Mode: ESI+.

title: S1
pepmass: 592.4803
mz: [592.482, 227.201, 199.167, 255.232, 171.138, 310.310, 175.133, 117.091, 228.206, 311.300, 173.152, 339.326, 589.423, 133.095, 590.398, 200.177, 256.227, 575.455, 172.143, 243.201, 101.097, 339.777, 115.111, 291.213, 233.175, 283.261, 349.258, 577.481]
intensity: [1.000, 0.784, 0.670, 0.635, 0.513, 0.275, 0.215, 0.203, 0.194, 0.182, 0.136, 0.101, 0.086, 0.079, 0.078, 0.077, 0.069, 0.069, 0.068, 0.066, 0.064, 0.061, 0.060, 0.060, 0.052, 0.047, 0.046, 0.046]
Low-mass fragments fit 171.138 C10H19O2+, 117.091 C6H13O2+, 101.097 C6H13O+. Tentative formulas, best first: C38H62N3O2+, score 0.19. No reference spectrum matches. Retention time: 527 s.

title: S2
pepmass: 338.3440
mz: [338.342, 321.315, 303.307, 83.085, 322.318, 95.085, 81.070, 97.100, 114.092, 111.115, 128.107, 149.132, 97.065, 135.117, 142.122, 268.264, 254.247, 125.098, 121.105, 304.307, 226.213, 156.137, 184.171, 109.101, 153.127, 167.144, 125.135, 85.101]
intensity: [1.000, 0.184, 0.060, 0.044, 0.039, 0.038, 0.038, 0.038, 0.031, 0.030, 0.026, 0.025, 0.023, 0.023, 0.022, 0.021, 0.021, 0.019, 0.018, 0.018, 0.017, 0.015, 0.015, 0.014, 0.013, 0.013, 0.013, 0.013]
Likely formula C22H43NO ([M+H]+, ion C22H44NO+). This scan alone may not settle the call. Retention time: 528 s.
Peak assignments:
81.070: C6H9+
83.085: C6H11+
85.101: C6H13+
95.085: C7H11+
97.065: C6H9O+
97.100: C7H13+
109.101: C8H13+
114.092: C6H12NO+
128.107: C7H14NO+
135.117: C10H15+
142.122: C8H16NO+
149.132: C11H17+
153.127: C10H17O+
156.137: C9H18NO+
167.144: C11H19O+
254.247: C16H32NO+ (loss of C6H12)
268.264: C17H34NO+ (loss of C5H10)
321.315: C22H41O+ (loss of NH3)
338.342: C22H44NO+ precursor

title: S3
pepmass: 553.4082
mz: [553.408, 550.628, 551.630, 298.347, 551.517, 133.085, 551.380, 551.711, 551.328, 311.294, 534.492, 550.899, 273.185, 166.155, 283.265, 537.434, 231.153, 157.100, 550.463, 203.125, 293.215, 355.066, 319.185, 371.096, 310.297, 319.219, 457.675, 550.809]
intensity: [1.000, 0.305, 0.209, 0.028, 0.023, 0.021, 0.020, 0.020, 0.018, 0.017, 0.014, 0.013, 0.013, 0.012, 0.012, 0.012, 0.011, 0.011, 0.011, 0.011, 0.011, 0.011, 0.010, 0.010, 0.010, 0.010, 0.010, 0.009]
Best ion formula, uncertain: C30H58NaO7+. This ion alone may not settle the call. Retention time: 529 s.

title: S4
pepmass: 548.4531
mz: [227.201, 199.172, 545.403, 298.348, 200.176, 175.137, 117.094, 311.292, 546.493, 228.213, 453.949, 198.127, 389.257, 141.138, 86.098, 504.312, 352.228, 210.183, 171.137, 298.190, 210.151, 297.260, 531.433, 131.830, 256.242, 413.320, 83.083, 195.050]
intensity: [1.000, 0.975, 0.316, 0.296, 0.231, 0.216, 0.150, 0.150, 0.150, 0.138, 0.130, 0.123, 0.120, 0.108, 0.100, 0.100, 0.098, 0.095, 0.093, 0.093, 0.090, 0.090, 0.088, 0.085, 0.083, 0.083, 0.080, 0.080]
Best ion formula, uncertain: C30H62NO7+. Retention time: 529 s.

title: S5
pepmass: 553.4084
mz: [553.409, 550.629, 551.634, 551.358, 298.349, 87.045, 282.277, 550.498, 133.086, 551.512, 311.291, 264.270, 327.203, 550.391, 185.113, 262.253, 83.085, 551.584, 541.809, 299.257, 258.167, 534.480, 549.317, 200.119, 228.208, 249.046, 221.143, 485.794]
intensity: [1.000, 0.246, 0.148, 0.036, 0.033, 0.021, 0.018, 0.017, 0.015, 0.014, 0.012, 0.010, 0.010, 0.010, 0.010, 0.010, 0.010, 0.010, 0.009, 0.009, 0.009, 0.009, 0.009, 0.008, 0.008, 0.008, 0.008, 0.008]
Best ion formula, uncertain: C30H58NaO7+. This ion alone may not settle the call. Retention time: 530 s.

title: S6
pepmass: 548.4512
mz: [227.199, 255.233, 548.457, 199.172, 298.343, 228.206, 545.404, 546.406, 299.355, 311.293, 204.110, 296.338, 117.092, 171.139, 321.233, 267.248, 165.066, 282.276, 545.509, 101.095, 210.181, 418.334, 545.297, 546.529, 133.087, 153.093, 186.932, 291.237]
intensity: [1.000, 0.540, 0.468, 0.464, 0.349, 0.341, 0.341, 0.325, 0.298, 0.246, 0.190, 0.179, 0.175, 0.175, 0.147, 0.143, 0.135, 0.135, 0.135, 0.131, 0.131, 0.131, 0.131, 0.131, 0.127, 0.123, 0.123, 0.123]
Best ion formula, uncertain: C30H62NO7+. This scan alone may not settle the call. Some main peaks are unassigned, so the spectrum may be mixed. Retention time: 530 s.

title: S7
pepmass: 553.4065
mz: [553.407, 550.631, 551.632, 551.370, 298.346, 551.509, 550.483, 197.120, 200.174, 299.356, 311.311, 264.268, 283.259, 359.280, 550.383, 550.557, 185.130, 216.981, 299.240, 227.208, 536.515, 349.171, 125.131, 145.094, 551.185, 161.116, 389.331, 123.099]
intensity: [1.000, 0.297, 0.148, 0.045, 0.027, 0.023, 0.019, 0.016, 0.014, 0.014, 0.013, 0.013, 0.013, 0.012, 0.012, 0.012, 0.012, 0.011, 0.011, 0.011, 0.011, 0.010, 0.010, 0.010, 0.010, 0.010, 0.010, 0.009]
Best ion formula, uncertain: C30H58NaO7+. This ion alone may not settle the call. Retention time: 531 s.

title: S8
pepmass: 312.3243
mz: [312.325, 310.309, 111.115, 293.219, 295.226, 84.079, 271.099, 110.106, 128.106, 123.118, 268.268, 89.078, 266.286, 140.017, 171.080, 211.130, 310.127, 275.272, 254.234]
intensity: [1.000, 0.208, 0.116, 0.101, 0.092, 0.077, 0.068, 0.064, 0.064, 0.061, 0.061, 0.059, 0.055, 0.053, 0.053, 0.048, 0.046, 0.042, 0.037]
Best ion formula, uncertain: C20H42NO+. This scan alone may not settle the call. Retention time: 531 s.

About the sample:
Organism or sample type: Homo sapiens
MS platform: maXis
Study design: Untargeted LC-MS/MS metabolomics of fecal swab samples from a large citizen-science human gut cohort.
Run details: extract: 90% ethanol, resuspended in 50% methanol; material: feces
Dataset: AmericanGut3K dataset
Tags: Fecal
